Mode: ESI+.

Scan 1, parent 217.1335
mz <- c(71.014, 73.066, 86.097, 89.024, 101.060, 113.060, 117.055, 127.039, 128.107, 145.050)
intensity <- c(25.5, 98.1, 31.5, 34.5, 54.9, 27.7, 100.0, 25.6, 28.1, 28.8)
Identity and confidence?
Tentative composition C13H17N2O+. This spectrum alone may not be enough to confirm it. Much of the strong signal is not assigned to this ion. Eluted at 224 s.

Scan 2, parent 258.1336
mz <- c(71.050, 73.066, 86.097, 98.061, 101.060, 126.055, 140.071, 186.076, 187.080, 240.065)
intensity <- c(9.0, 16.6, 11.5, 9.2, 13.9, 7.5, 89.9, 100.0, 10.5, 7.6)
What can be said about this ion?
Tentative composition C12H20NO5+. Eluted at 226 s.
Annotated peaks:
m/z 71.050 C4H7O+
m/z 73.066 C4H9O+
m/z 86.097 C5H12N+
m/z 98.061 C5H8NO+
m/z 101.060 C5H9O2+
m/z 126.055 C6H8NO2+
m/z 140.071 C7H10NO2+
m/z 186.076 C8H12NO4+

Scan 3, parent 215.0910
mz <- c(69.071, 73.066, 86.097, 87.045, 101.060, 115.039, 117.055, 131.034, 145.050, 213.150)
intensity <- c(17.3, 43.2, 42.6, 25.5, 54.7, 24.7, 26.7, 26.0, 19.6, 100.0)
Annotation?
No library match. No formula scored well. Small ions: 131.034 C5H7O4+, 117.055 C5H9O3+, 115.039 C5H7O3+, 101.060 C5H9O2+, 87.045 C4H7O2+. Eluted at 226 s.

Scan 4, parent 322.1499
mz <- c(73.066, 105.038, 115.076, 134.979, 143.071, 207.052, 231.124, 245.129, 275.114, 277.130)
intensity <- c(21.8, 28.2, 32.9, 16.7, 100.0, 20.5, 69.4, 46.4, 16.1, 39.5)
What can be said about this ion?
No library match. No formula scored well. Mass differences fit CH3NO to 277.130. Small ions: 115.076 C6H11O2+. Eluted at 222 s.

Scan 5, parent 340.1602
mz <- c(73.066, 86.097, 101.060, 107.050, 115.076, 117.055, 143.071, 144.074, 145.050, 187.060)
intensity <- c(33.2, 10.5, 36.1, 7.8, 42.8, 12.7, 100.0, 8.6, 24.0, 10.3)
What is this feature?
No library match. Tentative formulas, best first: C13H26NO9+ (70% of fragment height). Under C13H26NO9+: assigned ions: 187.060 C8H11O5+, 145.050 C6H9O4+, 117.055 C5H9O3+, 115.076 C6H11O2+, 107.050 C7H7O+, 101.060 C5H9O2+, 73.066 C4H9O+. Eluted at 224 s.

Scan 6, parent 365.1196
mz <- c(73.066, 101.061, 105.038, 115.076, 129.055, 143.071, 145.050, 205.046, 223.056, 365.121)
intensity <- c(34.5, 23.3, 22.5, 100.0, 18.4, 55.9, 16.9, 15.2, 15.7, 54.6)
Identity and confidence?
C16H22NaO8+; most likely C16H22O8 as [M+Na]+. No structure assigned. Eluted at 225 s.
Annotated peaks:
m/z 73.066 C4H9O+
m/z 101.061 C5H9O2+
m/z 115.076 C6H11O2+
m/z 129.055 C6H9O3+
m/z 145.050 C6H9O4+
m/z 365.121 C16H22NaO8+ (precursor)

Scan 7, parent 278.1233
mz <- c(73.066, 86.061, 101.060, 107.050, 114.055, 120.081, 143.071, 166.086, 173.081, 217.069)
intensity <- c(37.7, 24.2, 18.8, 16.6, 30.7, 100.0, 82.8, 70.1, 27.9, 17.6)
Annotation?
Tentative composition C11H20NO7+. This scan alone may not settle the call. Eluted at 226 s.
Annotated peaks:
m/z 73.066 C4H9O+
m/z 101.060 C5H9O2+
m/z 107.050 C7H7O+
m/z 166.086 C9H12NO2+
m/z 173.081 C8H13O4+

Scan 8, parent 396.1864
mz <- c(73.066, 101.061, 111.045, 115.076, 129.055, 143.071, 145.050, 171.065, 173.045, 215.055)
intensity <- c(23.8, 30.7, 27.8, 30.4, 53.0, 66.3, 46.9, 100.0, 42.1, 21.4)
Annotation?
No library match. No formula scored well. Small ions: 129.055 C6H9O3+, 115.076 C6H11O2+, 111.045 C6H7O2+, 101.061 C5H9O2+. Eluted at 225 s.

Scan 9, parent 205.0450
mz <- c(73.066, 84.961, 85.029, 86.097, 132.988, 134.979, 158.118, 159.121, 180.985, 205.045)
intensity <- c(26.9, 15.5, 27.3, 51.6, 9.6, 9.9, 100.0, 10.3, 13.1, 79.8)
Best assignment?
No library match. No formula scored well. Eluted at 222 s.

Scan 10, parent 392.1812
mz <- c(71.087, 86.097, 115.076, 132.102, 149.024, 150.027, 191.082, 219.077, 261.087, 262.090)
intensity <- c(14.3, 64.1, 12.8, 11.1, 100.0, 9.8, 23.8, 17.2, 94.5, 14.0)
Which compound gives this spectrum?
C19H26N3O6+; most likely C19H25N3O6 as [M+H]+. No structure assigned. Eluted at 224 s.
Annotated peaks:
m/z 71.087 C5H11+
m/z 86.097 C5H12N+
m/z 115.076 C6H11O2+
m/z 132.102 C6H14NO2+
m/z 149.024 C8H5O3+
m/z 191.082 C10H11N2O2+
m/z 219.077 C11H11N2O3+
m/z 261.087 C13H13N2O4+

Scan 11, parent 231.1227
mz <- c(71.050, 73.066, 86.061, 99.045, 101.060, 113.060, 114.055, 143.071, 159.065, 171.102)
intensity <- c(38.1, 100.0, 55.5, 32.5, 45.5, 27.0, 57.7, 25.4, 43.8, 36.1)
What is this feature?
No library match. No formula scored well. Mass differences fit C2H4O2 to 171.102. Small ions: 113.060 C6H9O2+, 101.060 C5H9O2+, 99.045 C5H7O2+, 86.061 C4H8NO+. Eluted at 226 s.

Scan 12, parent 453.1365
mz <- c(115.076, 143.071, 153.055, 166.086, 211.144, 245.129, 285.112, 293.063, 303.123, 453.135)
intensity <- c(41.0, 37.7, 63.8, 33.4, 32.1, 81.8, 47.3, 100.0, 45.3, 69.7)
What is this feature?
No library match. No formula scored well. Small ions: 115.076 C6H11O2+. Eluted at 225 s.

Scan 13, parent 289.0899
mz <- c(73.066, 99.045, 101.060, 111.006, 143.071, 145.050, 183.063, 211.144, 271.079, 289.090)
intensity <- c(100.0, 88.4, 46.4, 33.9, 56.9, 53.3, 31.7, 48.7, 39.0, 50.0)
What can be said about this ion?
The ion at 145.050 would be the monomer if this is a proton-bound dimer. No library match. No formula scored well. Small ions: 101.060 C5H9O2+, 99.045 C5H7O2+. Eluted at 223 s.

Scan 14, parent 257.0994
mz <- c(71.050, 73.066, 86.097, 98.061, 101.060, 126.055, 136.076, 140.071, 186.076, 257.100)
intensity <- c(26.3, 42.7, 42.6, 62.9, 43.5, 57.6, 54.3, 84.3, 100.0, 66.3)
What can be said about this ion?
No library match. No formula scored well. Small ions: 140.071 C7H10NO2+, 136.076 C8H10NO+, 101.060 C5H9O2+. Eluted at 224 s.

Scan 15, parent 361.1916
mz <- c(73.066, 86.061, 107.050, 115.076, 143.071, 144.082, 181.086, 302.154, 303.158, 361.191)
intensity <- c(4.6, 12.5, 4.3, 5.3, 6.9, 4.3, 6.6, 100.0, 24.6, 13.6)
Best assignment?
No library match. Tentative formulas, best first: C23H25N2O2+ (63% of fragment height). Small ions: 115.076 C6H11O2+, 86.061 C4H8NO+. Eluted at 222 s.

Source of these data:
Source: Fusarium fujikuroi
Instrument: Q Exactive
Study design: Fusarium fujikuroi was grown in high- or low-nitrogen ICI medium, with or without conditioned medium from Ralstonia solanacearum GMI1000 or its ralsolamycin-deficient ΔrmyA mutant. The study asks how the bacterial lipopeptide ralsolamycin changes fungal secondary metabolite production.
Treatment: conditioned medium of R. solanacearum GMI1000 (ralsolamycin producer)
Material: culture extract
Medium: high-nitrogen ICI medium (60 mM NH4NO3)
Study: Fusarium
Keywords: Co-Culture 10% ICI 100% ICI
